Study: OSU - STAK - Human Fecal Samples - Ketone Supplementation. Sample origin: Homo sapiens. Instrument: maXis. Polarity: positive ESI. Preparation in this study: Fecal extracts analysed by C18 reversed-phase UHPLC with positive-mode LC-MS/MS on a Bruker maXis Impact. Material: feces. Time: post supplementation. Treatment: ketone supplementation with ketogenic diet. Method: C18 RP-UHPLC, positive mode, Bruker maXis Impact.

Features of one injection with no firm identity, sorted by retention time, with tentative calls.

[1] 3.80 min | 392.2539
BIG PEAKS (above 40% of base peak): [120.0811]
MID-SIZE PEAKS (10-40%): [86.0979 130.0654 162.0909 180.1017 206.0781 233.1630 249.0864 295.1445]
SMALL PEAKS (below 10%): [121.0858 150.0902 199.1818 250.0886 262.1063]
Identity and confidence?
Best ion formula, uncertain: C21H34N3O4+.
Peak assignments: 120.0811 C8H10N+; 130.0654 C9H8N+; 150.0902 C9H12NO+; 162.0909 C10H12NO+; 180.1017 C10H14NO2+; 249.0864 C12H13N2O4+; 262.1063 C14H16NO4+
Candidates for C21H33N3O4 [M+H]+, with the chance of each: Phe-Leu-Ile, CCC(C)C(NC(=O)C(CC(C)C)NC(=O)C(N)Cc1ccccc1)C(=O)O 10%; Ile-Phe-Leu, CCC(C)C(N)C(=O)NC(Cc1ccccc1)C(=O)NC(CC(C)C)C(=O)O 10%; Phe-Ile-Ile, CCC(C)C(NC(=O)C(NC(=O)C(N)Cc1ccccc1)C(C)CC)C(=O)O 8%; Leu-Phe-Leu, CC(C)CC(N)C(=O)NC(Cc1ccccc1)C(=O)NC(CC(C)C)C(=O)O 7%; Phe-Leu-Leu, CC(C)CC(NC(=O)C(CC(C)C)NC(=O)C(N)Cc1ccccc1)C(=O)O 7%; other 58%

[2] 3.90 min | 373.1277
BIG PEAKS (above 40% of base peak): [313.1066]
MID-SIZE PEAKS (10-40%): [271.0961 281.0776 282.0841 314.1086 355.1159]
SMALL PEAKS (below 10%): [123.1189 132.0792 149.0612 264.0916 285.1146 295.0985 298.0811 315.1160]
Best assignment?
Ion C20H21O7+, likely [M+H]+ of C20H20O7; structure open. This scan alone may not settle the call.
Peak assignments: 271.0961 C16H15O4+; 313.1066 C18H17O5+ (loss of C2H4O2); 355.1159 C20H19O6+ (loss of H2O)

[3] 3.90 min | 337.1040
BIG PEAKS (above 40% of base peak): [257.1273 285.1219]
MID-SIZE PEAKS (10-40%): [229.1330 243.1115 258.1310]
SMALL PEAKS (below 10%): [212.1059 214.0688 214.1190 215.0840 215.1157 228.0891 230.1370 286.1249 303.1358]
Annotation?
The ion is C18H18NaO5+. This ion alone may not settle the call. Much of the strong signal is not assigned to this ion.

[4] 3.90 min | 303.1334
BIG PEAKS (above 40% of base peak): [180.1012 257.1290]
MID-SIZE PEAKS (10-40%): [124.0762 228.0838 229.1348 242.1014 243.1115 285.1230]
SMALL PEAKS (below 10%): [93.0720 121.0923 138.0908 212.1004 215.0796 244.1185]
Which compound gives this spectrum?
Ion C16H19N2O4+, likely [M+H]+ of C16H18N2O4; structure open. This scan alone may not settle the call.
Peak assignments: 124.0762 C7H10NO+; 138.0908 C8H12NO+; 180.1012 C10H14NO2+; 243.1115 C14H15N2O2+ (loss of C2H4O2); 257.1290 C15H17N2O2+ (loss of CH2O2); 285.1230 C16H17N2O3+ (loss of H2O)

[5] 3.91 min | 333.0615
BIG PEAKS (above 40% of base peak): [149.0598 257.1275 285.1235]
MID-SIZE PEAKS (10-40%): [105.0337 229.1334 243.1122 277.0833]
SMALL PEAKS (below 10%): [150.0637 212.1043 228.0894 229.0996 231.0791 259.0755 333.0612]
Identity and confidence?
The ion is C12H14N4NaO4S+. This ion alone may not settle the call. Much of the strong signal is not assigned to this ion.

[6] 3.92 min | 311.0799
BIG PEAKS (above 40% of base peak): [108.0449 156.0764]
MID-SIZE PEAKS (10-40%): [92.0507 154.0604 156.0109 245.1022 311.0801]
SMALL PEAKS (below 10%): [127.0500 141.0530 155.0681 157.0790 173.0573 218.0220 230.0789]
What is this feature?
Likely Sulfadimethoxine, COc1cc(NS(=O)(=O)c2ccc(N)cc2)nc(OC)n1 (C12H14N4O4S, [M+H]+). Class: Benzene and substituted derivatives.
Peak assignments: 108.0449 C6H6NO+; 127.0500 C5H7N2O2+; 154.0604 C6H8N3O2+ (piece *Nc1cc(OC)nc(OC)n1); 156.0109 C6H6NO2S+ (piece *S(=O)(=O)c1ccc(N)cc1); 156.0764 C6H10N3O2+ (piece *Nc1cc(OC)nc(OC)n1); 218.0220 C6H8N3O4S+ (piece *S(=O)(=O)Nc1cc(OC)nc(OC)n1); 245.1022 C12H13N4O2+ (loss of H2O2S); 311.0801 C12H15N4O4S+ (precursor)
Candidates for C12H14N4O4S [M+H]+, with the chance of each: Sulfadimethoxine, COc1cc(NS(=O)(=O)c2ccc(N)cc2)nc(OC)n1 79%; sulphamoprine, COc1cc(OC)nc(NS(=O)(=O)c2ccc(N)cc2)n1 9%; Sulfadoxine, COc1ncnc(NS(=O)(=O)c2ccc(N)cc2)c1OC 5%; other 7%

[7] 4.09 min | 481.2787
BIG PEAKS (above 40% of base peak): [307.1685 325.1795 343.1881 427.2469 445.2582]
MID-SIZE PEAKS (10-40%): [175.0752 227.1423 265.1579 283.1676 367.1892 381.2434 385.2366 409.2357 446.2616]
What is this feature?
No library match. Formula: undetermined. Mass differences fit 2 H2O to 445.2582, 3 H2O to 427.2469.

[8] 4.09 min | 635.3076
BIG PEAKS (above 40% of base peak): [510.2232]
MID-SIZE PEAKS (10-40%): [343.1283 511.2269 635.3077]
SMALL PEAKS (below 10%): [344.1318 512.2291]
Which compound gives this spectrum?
Ion C34H43N4O8+, likely [M+H]+ of C34H42N4O8; structure open. This scan alone may not settle the call.
Peak assignments: 343.1283 C18H19N2O5+; 510.2232 C27H32N3O7+; 635.3077 C34H43N4O8+ (precursor)

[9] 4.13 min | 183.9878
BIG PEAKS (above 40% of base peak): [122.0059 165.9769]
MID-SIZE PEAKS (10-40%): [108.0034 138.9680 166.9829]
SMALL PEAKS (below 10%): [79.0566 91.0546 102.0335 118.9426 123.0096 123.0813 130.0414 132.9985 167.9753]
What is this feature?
Tentatively 2-hydroxysulfanyl-1,3-benzothiazole, OSc1nc2ccccc2s1 (C7H5NOS2, [M+H]+).
Peak assignments: 102.0335 C7H4N+ (loss of H2OS2); 108.0034 C6H4S+•; 122.0059 C6H4NS+ (loss of CH2OS); 165.9769 C7H4NS2+ (loss of H2O)
Candidates for C7H5NOS2 [M+H]+, with the chance of each: 2-hydroxysulfanyl-1,3-benzothiazole, OSc1nc2ccccc2s1 59%; other 41%

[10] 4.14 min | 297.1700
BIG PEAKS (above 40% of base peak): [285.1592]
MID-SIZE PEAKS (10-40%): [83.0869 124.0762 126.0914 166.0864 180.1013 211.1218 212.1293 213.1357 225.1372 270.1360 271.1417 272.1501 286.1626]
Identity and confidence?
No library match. Formula: undetermined. Low-mass fragments fit 126.0914 C7H12NO+, 124.0762 C7H10NO+.

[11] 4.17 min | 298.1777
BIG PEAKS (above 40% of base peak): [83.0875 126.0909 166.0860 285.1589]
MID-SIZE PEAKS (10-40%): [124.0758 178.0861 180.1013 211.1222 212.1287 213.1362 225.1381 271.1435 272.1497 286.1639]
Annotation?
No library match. Formula: undetermined. Low-mass fragments fit 124.0758 C7H10NO+.

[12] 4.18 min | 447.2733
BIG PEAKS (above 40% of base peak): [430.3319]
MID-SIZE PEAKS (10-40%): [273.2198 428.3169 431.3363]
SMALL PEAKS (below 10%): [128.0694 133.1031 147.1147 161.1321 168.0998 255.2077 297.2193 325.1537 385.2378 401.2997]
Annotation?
Best ion formula, uncertain: C26H39O6+. This ion alone may not settle the call. Much of the strong signal is not assigned to this ion.

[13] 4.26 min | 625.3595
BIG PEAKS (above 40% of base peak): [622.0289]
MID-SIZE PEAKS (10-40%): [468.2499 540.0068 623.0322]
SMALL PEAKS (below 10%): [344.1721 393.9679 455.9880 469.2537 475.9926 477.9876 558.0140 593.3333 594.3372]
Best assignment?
Best ion formula, uncertain: C34H49N4O7+. This scan alone may not settle the call. Much of the strong signal is not assigned to this ion.

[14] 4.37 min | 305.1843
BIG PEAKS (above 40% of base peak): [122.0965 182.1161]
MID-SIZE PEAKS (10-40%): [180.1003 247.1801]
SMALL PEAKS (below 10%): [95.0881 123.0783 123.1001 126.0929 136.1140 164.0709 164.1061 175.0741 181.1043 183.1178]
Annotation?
Best ion formula, uncertain: C17H25N2O3+. This scan alone may not settle the call.

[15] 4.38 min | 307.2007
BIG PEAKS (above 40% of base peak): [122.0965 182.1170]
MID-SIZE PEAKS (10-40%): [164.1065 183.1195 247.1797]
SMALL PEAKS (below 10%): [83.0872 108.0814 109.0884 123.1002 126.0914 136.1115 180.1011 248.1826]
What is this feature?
Best ion formula, uncertain: C17H27N2O3+.
Peak assignments: 122.0965 C8H12N+; 126.0914 C7H12NO+; 136.1115 C9H14N+; 164.1065 C10H14NO+; 182.1170 C10H16NO2+; 247.1797 C15H23N2O+ (loss of C2H4O2)

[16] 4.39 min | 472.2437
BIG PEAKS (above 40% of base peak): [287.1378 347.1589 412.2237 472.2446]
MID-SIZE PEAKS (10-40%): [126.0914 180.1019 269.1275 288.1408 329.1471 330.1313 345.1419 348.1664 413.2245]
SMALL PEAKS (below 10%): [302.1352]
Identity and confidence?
Ion C25H34N3O6+, likely [M+H]+ of C25H33N3O6; structure open. Class: Tetrapyrroles and derivatives.
Peak assignments: 126.0914 C7H12NO+; 180.1019 C10H14NO2+; 269.1275 C16H17N2O2+; 287.1378 C16H19N2O3+; 302.1352 C12H20N3O6+; 347.1589 C18H23N2O5+; 348.1664 C18H24N2O5+•; 472.2446 C25H34N3O6+ (precursor)

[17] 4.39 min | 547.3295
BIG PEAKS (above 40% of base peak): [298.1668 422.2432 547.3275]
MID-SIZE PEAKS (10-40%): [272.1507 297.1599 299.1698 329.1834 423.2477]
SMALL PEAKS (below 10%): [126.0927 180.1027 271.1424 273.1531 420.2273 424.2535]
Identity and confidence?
Best ion formula, uncertain: C32H43N4O4+. This scan alone may not settle the call.
Peak assignments: 271.1424 C16H19N2O2+; 272.1507 C16H20N2O2+•; 297.1599 C18H21N2O2+; 298.1668 C18H22N2O2+•; 420.2273 C25H30N3O3+; 422.2432 C25H32N3O3+; 547.3275 C32H43N4O4+ (precursor)

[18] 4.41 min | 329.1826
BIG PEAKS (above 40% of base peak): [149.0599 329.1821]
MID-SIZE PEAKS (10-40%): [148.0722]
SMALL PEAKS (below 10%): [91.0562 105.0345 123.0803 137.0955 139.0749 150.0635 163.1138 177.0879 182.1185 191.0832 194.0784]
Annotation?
Best ion formula, uncertain: C17H26N2NaO3+. This scan alone may not settle the call.
Peak assignments: 123.0803 C8H11O+; 137.0955 C9H13O+; 139.0749 C8H11O2+; 148.0722 C7H11NNaO+; 149.0599 C9H9O2+; 177.0879 C9H14NaO2+; 194.0784 C8H13NNaO3+; 329.1821 C17H26N2NaO3+ (precursor)

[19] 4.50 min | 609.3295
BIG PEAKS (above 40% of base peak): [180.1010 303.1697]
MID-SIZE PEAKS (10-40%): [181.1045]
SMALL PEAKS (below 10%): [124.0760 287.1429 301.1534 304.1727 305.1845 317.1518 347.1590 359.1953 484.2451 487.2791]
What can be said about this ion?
Ion C33H45N4O7+, likely [M+H]+ of C33H44N4O7; structure open. Class: Tetrapyrroles and derivatives.
Peak assignments: 124.0760 C7H10NO+; 180.1010 C10H14NO2+; 301.1534 C17H21N2O3+; 303.1697 C17H23N2O3+; 347.1590 C18H23N2O5+
Candidates for C33H44N4O7 [M+H]+, with the chance of each: CCC1=C(C)C(Cc2[nH]c(Cc3[nH]c(CC4NC(=O)C(C)=C4CCO)c(C)c3CCC(=O)O)c(CCC(=O)O)c2C)NC1=O 30%; CC=C1C(=O)NC(Cc2[nH]c(Cc3[nH]c(=CC4NC(=O)C(C)C4CC)c(=CO)c3CCC(=O)O)c(CCC(=O)O)c2C)C1C 4%; CCC1C(=O)NC(Cc2[nH]c(Cc3[nH]c(C=C4NC(=O)C(C)C4CC)c(C)c3CCC(=O)O)c(CCC(=O)O)c2C)C1=CO 4%; other 62%

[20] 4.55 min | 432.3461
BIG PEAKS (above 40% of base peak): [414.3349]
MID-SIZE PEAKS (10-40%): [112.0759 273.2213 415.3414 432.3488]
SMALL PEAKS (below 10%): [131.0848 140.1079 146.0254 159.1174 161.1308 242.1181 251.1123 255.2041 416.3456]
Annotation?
The ion is C27H46NO3+. This scan alone may not settle the call.
Peak assignments: 112.0759 C6H10NO+; 131.0848 C10H11+; 273.2213 C19H29O+; 414.3349 C27H44NO2+ (loss of H2O); 432.3488 C27H46NO3+ (precursor)

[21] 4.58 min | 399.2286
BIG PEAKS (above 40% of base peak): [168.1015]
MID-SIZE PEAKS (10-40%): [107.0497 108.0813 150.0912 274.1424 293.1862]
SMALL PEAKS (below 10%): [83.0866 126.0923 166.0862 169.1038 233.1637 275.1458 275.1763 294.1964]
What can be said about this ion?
Ion C23H31N2O4+, likely [M+H]+ of C23H30N2O4; structure open.
Peak assignments: 107.0497 C7H7O+; 108.0813 C7H10N+; 150.0912 C9H12NO+; 166.0862 C9H12NO2+; 168.1015 C9H14NO2+; 233.1637 C14H21N2O+; 274.1424 C16H20NO3+; 275.1763 C16H23N2O2+; 293.1862 C16H25N2O3+

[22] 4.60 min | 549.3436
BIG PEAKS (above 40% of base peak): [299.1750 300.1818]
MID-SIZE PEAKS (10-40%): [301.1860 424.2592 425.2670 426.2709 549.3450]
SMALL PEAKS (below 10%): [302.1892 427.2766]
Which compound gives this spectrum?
Ion C32H45N4O4+, likely [M+H]+ of C32H44N4O4; structure open. This scan alone may not settle the call.
Peak assignments: 299.1750 C18H23N2O2+; 300.1818 C18H24N2O2+•; 424.2592 C25H34N3O3+; 425.2670 C27H37O4+; 549.3450 C32H45N4O4+ (precursor)

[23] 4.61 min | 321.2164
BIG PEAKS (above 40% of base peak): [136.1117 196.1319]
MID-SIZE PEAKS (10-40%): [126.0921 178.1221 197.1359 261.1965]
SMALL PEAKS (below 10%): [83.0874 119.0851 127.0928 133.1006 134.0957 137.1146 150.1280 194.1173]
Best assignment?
Best ion formula, uncertain: C18H29N2O3+.
Peak assignments: 119.0851 C9H11+; 126.0921 C7H12NO+; 134.0957 C9H12N+; 136.1117 C9H14N+; 150.1280 C10H16N+; 178.1221 C11H16NO+; 194.1173 C11H16NO2+; 196.1319 C11H18NO2+; 261.1965 C16H25N2O+ (loss of C2H4O2)

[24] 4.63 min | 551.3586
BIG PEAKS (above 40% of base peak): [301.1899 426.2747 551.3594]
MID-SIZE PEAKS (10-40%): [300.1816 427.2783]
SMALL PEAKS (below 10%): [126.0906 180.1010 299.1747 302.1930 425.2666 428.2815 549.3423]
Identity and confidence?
Best ion formula, uncertain: C32H47N4O4+.
Peak assignments: 299.1747 C18H23N2O2+; 300.1816 C18H24N2O2+•; 301.1899 C18H25N2O2+; 426.2747 C25H36N3O3+; 551.3594 C32H47N4O4+ (precursor)

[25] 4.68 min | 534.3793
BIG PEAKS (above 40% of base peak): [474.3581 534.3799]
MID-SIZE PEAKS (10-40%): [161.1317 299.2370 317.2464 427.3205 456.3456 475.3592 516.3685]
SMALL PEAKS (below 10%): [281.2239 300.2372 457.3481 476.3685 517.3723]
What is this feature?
Ion C31H52NO6+, likely [M+H]+ of C31H51NO6; structure open.
Peak assignments: 161.1317 C12H17+; 299.2370 C21H31O+; 317.2464 C21H33O2+; 427.3205 C28H43O3+; 456.3456 C29H46NO3+ (loss of C2H6O3); 474.3581 C29H48NO4+ (loss of C2H4O2); 516.3685 C31H50NO5+ (loss of H2O); 534.3799 C31H52NO6+ (precursor)

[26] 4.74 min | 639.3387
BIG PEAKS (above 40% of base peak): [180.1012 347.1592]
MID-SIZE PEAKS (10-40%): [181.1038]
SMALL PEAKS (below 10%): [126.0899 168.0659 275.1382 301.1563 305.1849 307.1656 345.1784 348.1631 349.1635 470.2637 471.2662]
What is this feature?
Ion C34H47N4O8+, likely [M+H]+ of C34H46N4O8; structure open. Class: Tetrapyrroles and derivatives.
Peak assignments: 168.0659 C8H10NO3+; 180.1012 C10H14NO2+; 307.1656 C16H23N2O4+; 347.1592 C18H23N2O5+; 470.2637 C26H36N3O5+

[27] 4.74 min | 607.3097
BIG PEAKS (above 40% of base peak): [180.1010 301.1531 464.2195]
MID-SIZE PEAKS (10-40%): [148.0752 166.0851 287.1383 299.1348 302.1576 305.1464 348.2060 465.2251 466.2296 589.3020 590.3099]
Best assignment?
Ion C33H43N4O7+, likely [M+H]+ of C33H42N4O7; structure open. Class: Tetrapyrroles and derivatives.
Peak assignments: 148.0752 C9H10NO+; 166.0851 C9H12NO2+; 180.1010 C10H14NO2+; 287.1383 C16H19N2O3+; 299.1348 C12H19N4O5+; 301.1531 C17H21N2O3+; 348.2060 C22H26N3O+; 465.2251 C28H33O6+; 589.3020 C33H41N4O6+ (loss of H2O); 590.3099 C33H42N4O6+•

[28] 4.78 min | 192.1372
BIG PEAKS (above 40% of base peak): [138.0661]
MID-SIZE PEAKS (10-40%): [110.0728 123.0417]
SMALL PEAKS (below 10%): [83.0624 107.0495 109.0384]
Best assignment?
Best ion formula, uncertain: C12H18NO+. Much of the strong signal is not assigned to this ion.

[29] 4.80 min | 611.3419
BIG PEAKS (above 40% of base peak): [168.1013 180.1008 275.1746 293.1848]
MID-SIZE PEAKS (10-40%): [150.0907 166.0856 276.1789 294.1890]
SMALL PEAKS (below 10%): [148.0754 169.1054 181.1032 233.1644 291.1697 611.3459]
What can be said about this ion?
Best ion formula, uncertain: C33H47N4O7+. Class: Tetrapyrroles and derivatives.
Peak assignments: 148.0754 C9H10NO+; 150.0907 C9H12NO+; 166.0856 C9H12NO2+; 168.1013 C9H14NO2+; 180.1008 C10H14NO2+; 233.1644 C14H21N2O+; 275.1746 C16H23N2O2+; 291.1697 C16H23N2O3+; 293.1848 C16H25N2O3+; 611.3459 C33H47N4O7+ (precursor)
